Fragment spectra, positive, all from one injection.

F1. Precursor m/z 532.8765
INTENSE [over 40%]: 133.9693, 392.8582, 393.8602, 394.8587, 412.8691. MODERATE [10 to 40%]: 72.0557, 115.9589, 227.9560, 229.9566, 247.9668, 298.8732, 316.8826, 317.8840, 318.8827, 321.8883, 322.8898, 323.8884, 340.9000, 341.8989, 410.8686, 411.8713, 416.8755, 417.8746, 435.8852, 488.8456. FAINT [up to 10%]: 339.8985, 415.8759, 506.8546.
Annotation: Likely inorganic or metal-containing ion. Confidence 0.80. It comes off at 0.1 min.

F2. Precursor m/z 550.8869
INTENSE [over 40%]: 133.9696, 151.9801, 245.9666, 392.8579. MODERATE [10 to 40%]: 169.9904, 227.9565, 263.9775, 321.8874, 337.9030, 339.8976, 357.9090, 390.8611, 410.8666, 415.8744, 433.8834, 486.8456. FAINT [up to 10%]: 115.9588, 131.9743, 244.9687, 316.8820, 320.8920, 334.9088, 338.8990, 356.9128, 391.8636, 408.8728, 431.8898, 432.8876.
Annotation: Likely inorganic or metal-containing ion. Confidence 0.80. It comes off at 0.3 min.

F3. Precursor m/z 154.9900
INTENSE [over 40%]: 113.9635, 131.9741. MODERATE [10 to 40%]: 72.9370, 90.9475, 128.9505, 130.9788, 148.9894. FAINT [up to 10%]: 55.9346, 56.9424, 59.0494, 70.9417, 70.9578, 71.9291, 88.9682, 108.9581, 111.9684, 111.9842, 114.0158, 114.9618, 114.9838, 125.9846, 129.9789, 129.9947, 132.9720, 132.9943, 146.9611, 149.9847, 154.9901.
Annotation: Likely inorganic or metal-containing ion. Confidence 0.80. It comes off at 0.1 min.

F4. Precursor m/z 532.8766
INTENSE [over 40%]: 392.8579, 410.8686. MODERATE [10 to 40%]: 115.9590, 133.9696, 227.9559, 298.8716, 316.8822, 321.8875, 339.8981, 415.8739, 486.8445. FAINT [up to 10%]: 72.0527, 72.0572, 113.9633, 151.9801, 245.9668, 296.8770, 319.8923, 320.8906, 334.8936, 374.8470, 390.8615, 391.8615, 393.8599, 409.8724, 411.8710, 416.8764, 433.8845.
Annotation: Likely inorganic or metal-containing ion. Confidence 0.80. It comes off at 0.3 min.

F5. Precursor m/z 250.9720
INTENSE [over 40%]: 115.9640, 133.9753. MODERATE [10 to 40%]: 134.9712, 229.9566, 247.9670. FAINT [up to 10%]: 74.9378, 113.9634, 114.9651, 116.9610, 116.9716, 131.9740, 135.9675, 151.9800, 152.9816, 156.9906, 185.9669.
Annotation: Likely inorganic or metal-containing ion. Confidence 0.80. It comes off at 0.1 min.

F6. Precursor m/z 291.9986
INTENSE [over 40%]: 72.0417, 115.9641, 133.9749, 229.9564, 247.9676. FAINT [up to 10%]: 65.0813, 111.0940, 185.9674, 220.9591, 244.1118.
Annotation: Likely inorganic or metal-containing ion. Confidence 0.65. It comes off at 0.2 min.

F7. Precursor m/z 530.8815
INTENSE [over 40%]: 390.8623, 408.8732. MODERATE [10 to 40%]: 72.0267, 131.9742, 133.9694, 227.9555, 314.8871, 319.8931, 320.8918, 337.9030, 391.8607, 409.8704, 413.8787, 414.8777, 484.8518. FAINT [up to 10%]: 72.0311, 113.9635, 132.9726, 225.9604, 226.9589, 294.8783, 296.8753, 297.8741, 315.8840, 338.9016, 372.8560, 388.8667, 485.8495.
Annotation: Likely inorganic or metal-containing ion. Confidence 0.80. It comes off at 0.3 min.

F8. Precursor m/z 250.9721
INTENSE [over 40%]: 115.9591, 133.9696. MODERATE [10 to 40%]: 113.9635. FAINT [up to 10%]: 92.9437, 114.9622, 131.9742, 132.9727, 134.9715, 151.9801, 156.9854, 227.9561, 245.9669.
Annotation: Likely inorganic or metal-containing ion. Confidence 0.80. It comes off at 0.3 min.

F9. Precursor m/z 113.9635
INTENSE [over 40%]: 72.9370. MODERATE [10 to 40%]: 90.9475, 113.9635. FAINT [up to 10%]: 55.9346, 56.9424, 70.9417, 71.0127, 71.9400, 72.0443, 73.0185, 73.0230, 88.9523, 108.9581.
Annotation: Likely inorganic or metal-containing ion. Confidence 0.80. It comes off at 0.3 min.

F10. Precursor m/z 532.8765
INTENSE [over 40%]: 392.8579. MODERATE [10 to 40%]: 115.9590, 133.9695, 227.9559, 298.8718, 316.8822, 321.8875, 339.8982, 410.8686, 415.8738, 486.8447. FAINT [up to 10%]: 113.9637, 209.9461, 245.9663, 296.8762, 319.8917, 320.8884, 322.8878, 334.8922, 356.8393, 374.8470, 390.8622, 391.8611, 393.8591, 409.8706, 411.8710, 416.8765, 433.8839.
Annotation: Likely inorganic or metal-containing ion. Confidence 0.80. It comes off at 0.1 min.

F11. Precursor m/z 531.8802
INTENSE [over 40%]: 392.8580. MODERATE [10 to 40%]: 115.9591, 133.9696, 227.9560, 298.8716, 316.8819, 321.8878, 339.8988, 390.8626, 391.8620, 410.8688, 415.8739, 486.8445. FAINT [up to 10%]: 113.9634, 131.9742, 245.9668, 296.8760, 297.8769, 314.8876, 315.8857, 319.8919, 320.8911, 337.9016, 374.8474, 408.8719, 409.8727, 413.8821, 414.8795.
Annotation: Likely inorganic or metal-containing ion. Confidence 0.80. It comes off at 0.1 min.

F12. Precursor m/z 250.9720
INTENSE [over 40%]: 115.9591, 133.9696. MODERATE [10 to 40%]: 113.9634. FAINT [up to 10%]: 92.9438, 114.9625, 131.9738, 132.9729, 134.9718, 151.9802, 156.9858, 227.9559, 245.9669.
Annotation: Likely inorganic or metal-containing ion. Confidence 0.80. It comes off at 0.1 min.

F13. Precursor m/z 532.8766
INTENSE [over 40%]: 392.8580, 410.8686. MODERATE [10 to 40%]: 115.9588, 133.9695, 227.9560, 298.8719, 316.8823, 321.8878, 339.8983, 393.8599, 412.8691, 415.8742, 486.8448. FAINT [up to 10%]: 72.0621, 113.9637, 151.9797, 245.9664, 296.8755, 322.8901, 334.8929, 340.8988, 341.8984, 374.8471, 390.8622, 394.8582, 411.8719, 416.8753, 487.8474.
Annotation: Likely inorganic or metal-containing ion. Confidence 0.80. It comes off at 0.3 min.

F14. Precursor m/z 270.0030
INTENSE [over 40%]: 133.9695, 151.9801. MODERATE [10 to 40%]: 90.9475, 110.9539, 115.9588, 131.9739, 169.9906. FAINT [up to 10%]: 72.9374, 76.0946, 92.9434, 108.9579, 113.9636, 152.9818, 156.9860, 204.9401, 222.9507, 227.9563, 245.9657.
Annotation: Likely inorganic or metal-containing ion. Confidence 0.80. It comes off at 0.3 min.

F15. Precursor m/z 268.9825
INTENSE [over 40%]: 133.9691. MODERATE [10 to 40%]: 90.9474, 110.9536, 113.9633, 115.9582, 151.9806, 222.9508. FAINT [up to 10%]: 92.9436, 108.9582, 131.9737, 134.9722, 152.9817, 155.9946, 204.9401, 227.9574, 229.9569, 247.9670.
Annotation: Likely inorganic or metal-containing ion. Confidence 0.65. It comes off at 0.2 min.

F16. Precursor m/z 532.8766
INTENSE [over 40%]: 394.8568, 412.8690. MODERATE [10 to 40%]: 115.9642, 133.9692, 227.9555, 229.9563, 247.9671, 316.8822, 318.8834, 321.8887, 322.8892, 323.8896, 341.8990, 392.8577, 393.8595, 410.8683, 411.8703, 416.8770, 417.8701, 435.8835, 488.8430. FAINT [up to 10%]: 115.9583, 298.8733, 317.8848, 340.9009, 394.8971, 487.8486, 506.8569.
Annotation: Likely inorganic or metal-containing ion. Confidence 0.80. It comes off at 0.3 min.

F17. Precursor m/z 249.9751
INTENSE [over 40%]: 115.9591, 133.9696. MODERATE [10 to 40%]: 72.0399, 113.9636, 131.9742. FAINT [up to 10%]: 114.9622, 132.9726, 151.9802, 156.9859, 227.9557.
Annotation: Likely inorganic or metal-containing ion. Confidence 0.80. It comes off at 0.2 min.

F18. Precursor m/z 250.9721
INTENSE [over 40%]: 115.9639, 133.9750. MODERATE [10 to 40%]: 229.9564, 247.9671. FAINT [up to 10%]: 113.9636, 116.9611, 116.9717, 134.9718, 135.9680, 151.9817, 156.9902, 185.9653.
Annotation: Likely inorganic or metal-containing ion. Confidence 0.80. It comes off at 0.3 min.

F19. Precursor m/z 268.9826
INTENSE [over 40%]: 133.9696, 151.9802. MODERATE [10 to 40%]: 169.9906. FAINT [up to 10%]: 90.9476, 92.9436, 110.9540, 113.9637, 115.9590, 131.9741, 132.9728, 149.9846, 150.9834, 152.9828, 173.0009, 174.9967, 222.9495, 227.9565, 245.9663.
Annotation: Likely inorganic or metal-containing ion. Confidence 0.80. It comes off at 0.3 min.

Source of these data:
Organism or sample type: Staphylococcus aureus
Instrument: Q Exactive Plus
Run details: strain: SA113; extract: trypsin digest in MeOH/H2O 1:1; material: purified lipoprotein Lpl1 tryptic digest
Data set: Staphylococcus aureus lipopeptides
Repository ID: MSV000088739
